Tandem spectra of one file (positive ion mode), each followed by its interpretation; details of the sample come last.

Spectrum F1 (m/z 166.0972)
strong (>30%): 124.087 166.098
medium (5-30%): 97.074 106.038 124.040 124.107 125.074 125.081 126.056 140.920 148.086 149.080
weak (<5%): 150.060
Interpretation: Ion formula probably C8H12N3O+. This scan alone may not settle the call. RT = 8.0 min

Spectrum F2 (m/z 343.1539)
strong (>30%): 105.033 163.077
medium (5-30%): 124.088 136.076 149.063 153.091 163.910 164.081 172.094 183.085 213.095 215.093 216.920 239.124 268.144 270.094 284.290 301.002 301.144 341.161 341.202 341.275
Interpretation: Likely Di(propylene glycol) dibenzoate, CC(COCC(C)OC(=O)c1ccccc1)OC(=O)c1ccccc1 or a close isomer (C20H22O5, [M+H]+). RT = 8.0 min.
Ranked candidates for C20H22O5 [M+H]+: Di(propylene glycol) dibenzoate, CC(COCC(C)OC(=O)c1ccccc1)OC(=O)c1ccccc1 43%; 3-(3-benzoyloxypropoxy)propyl benzoate, O=C(OCCCOCCCOC(=O)c1ccccc1)c1ccccc1 8%; 2-(2-benzoyloxypropoxy)propyl benzoate, CC(COC(=O)c1ccccc1)OCC(C)OC(=O)c1ccccc1 7%; other 42%
Fragment ions: 105.033: C7H5O+; 153.091: C9H13O2+ (loss of C11H10O3); 163.077: C10H11O2+ (loss of C10H12O3); 215.093: C10H15O5+ (loss of C10H8); 301.144: C18H21O4+ (loss of C2H2O)

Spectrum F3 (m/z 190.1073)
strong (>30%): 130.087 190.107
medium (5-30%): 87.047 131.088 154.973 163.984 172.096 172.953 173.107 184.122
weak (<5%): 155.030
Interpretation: Ion formula probably C8H16NO4+. RT = 8.0 min

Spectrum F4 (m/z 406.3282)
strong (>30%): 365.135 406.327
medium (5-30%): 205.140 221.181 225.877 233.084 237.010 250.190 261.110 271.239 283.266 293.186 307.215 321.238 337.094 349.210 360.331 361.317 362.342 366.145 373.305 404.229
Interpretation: Ion formula probably C23H45NNaO3+. Another ion of the same compound would help confirm this. RT = 8.0 min

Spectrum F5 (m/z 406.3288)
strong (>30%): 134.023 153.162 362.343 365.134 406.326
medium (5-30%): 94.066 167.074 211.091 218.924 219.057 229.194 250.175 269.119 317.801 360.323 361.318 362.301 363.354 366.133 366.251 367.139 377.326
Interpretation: Ion formula probably C23H45NNaO3+. Another ion of the same compound would help confirm this. RT = 8.0 min

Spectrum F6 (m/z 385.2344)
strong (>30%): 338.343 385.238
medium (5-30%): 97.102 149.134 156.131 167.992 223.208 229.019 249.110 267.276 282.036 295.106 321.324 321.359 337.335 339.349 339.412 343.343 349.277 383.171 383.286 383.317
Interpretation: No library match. Formula: undetermined. Fragments with one fitting formula: 149.134 C11H17+, 97.102 C7H13+. RT = 8.1 min

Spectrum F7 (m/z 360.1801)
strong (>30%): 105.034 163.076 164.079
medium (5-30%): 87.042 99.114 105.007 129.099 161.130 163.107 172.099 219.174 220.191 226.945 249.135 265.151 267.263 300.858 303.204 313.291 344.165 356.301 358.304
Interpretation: Ion formula probably C20H26NO5+. RT = 8.1 min

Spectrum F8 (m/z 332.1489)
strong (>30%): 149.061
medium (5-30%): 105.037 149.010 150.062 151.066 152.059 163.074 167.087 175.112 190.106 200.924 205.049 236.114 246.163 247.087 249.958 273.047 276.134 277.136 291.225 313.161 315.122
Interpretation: Ion formula probably C18H22NO5+. This scan alone may not settle the call. Much of the strong signal is not assigned to this ion. RT = 8.1 min

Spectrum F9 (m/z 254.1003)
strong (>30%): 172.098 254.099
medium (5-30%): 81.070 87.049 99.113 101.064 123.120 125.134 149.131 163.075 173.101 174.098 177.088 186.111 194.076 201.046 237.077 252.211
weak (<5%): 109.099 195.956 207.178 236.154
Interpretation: Tentatively 2-[acetyl(2-acetyloxyethyl)amino]ethyl acetate, CC(=O)OCCN(CCOC(C)=O)C(C)=O (C10H17NO5, [M+Na]+). This scan alone may not settle the call. RT = 8.1 min.
Ranked candidates for C10H17NO5 [M+Na]+: 2-[acetyl(2-acetyloxyethyl)amino]ethyl acetate, CC(=O)OCCN(CCOC(C)=O)C(C)=O 51%; other 49%
Fragment ions: 81.070: C6H9+ (loss of C4H8NNaO5); 163.075: C10H11O2+ (loss of H6NNaO3); 172.098: C8H14NO3+ (loss of C2H3NaO2); 177.088: C9H14NaO2+ (loss of CH3NO3); 254.099: C10H17NNaO5+ (precursor)

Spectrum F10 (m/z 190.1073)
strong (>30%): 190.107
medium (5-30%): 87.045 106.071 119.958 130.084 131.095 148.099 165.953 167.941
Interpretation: Ion formula C8H16NO4+; adduct and structure open. This scan alone may not settle the call. RT = 8.1 min

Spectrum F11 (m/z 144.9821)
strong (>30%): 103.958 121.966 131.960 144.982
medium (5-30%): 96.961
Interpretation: Reads as iron adduct ion (FeC3H7NO2+). RT = 8.1 min

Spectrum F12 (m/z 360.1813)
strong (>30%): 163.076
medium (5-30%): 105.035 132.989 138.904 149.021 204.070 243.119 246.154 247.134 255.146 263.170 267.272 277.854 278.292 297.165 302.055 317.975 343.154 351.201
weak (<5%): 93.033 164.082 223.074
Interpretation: Ion formula probably C20H26NO5+. RT = 8.1 min.
Fragment ions: 93.033: C6H5O+; 105.035: C7H5O+; 163.076: C10H11O2+ (loss of C10H15NO3); 243.119: C19H15+ (loss of CH11NO5); 247.134: C15H19O3+ (loss of C5H7NO2); 343.154: C20H23O5+ (loss of NH3)

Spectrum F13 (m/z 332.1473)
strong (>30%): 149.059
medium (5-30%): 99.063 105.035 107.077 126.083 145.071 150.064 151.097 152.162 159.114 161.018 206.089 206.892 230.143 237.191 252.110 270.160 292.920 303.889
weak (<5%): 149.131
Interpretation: Ion formula probably C18H22NO5+. This scan alone may not settle the call. RT = 8.1 min.
Fragment ions: 105.035: C7H5O+; 149.059: C9H9O2+ (loss of C9H13NO3); 149.131: C11H17+ (loss of C7H5NO5); 151.097: C6H15O4+ (loss of C12H7NO)

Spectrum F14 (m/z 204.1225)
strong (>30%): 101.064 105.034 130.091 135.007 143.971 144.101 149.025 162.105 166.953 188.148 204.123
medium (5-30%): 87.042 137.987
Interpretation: Ion formula probably C9H18NO4+. The call may need more than this one scan. Much of the strong signal is not assigned to this ion. RT = 8.2 min

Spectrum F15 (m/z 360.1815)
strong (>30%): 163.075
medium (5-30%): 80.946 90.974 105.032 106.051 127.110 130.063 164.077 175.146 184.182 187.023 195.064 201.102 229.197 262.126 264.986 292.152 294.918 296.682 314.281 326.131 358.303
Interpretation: Ion formula probably C20H26NO5+. RT = 8.2 min.
Ranked candidates for C20H22O5 [M+NH4]+: Di(propylene glycol) dibenzoate, CC(COCC(C)OC(=O)c1ccccc1)OC(=O)c1ccccc1 21%; other 79%
Fragment ions: 105.032: C7H5O+; 106.051: C3H8NO3+; 163.075: C10H11O2+ (loss of C10H15NO3); 195.064: C10H11O4+ (loss of C10H15NO); 229.197: C17H25+ (loss of C3HNO5); 292.152: C16H22NO4+ (loss of C4H4O)

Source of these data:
Sample origin: Homo sapiens
Acquired on: maXis (Bruker Daltonics maXis series)
Preparation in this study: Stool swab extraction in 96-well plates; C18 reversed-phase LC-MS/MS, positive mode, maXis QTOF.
Material: human stool
Dataset: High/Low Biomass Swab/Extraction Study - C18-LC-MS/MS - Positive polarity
Keywords: HighBiomass, LowBiomass
